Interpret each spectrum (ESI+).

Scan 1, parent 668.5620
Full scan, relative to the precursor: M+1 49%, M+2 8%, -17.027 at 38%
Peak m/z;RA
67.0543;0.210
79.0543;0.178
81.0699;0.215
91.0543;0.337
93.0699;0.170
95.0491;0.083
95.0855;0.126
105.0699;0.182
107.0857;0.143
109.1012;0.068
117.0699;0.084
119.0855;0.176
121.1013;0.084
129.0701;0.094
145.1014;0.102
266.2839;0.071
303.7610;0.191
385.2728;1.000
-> Ion formula probably C43H74NO4+. Another ion of the same compound would help confirm this. (p = 0.68). Retention time: 12.8 min. Collision energy 40.
Peaks:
  67.0543 C5H7+
  79.0543 C6H7+
  81.0699 C6H9+
  91.0543 C7H7+
  93.0699 C7H9+
  95.0491 C6H7O+
  95.0855 C7H11+
  105.0699 C8H9+
  107.0857 C8H11+
  109.1012 C8H13+
  117.0699 C9H9+
  119.0855 C9H11+
  121.1013 C9H13+
  129.0701 C10H9+
  145.1014 C11H13+
  266.2839 C18H36N+
  385.2728 C25H37O3+

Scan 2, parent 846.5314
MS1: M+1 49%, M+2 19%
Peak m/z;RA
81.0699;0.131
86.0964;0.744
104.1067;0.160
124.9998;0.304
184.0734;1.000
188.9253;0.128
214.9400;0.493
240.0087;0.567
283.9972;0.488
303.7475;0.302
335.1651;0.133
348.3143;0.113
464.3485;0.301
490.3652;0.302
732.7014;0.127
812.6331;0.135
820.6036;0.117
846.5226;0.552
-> Fragments with one fitting formula: 104.1067 C5H14NO+, 86.0964 C5H12N+, 81.0699 C6H9+. Commonly read as 104.1067 (choline), though other structures fit. Retention time: 12.8 min. Collision energy 40.

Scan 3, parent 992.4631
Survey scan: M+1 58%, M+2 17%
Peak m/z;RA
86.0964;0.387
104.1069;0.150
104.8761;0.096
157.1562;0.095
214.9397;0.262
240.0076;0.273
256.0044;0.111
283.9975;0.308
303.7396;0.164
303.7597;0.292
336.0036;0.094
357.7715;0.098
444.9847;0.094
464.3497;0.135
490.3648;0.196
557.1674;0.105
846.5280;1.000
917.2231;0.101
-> Fragments with one fitting formula: 104.1069 C5H14NO+, 86.0964 C5H12N+. Commonly read as 86.0964 (leucine or isoleucine immonium), though other structures fit. Retention time: 12.8 min. Collision energy 40.

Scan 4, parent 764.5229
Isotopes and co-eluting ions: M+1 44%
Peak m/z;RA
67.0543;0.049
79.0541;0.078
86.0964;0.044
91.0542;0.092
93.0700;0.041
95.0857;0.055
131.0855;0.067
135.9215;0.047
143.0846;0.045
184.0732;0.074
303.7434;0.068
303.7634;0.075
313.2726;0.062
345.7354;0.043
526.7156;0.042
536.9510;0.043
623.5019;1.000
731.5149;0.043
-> Composition C43H75NO8P+; not identified further. Retention time: 12.9 min. Collision energy 40.

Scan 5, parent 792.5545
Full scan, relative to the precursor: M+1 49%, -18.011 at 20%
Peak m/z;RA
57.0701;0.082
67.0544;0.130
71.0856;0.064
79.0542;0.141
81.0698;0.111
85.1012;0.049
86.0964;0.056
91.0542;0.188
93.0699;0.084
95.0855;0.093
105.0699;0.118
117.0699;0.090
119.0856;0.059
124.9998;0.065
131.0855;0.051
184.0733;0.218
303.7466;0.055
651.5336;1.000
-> Ion formula probably C45H79NO8P+. Class: Glycerophospholipids. (p = 0.88). Retention time: 12.9 min. Collision energy 40.
Peaks:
  57.0701 C4H9+
  67.0544 C5H7+
  71.0856 C5H11+
  79.0542 C6H7+
  81.0698 C6H9+
  85.1012 C6H13+
  86.0964 C5H12N+
  91.0542 C7H7+
  93.0699 C7H9+
  95.0855 C7H11+
  105.0699 C8H9+
  117.0699 C9H9+
  119.0856 C9H11+
  131.0855 C10H11+
  651.5336 C43H71O4+ loss of C2H8NO4P

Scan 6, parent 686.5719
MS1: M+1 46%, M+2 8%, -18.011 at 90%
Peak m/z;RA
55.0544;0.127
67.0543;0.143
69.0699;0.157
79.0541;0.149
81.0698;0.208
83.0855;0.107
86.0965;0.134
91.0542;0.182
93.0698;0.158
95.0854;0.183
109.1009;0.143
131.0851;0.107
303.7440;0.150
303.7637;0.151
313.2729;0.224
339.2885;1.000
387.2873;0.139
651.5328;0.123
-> Ion formula probably C43H76NO5+. (p = 0.75). Retention time: 12.8 min. Collision energy 40.
Peaks:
  55.0544 C4H7+
  67.0543 C5H7+
  69.0699 C5H9+
  79.0541 C6H7+
  81.0698 C6H9+
  83.0855 C6H11+
  91.0542 C7H7+
  93.0698 C7H9+
  95.0854 C7H11+
  109.1009 C8H13+
  131.0851 C10H11+
  313.2729 C19H37O3+
  339.2885 C21H39O3+
  387.2873 C25H39O3+
  651.5328 C43H71O4+ loss of H2O + NH3

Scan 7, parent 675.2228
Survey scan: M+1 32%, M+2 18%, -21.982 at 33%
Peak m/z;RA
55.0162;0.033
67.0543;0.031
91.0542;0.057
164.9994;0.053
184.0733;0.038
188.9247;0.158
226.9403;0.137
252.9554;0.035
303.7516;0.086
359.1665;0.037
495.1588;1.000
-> Neutral losses: C6H12O6 to 495.1588. Fragments with one fitting formula: 91.0542 C7H7+. Retention time: 12.9 min. Collision energy 40.

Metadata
Source: Homo sapiens
MS platform: Thermo Q Exactive HF-X Orbitrap
Treatment: beta-glucan
Material: monocytes (cultured cells)
Method: reversed phase C18, positive mode
This injection: sample source: Cultured cells; chromatography: Reversed phase; ACQUITY UPLC BEH C18 (100 x 2.1mm,1.7um)
Dataset: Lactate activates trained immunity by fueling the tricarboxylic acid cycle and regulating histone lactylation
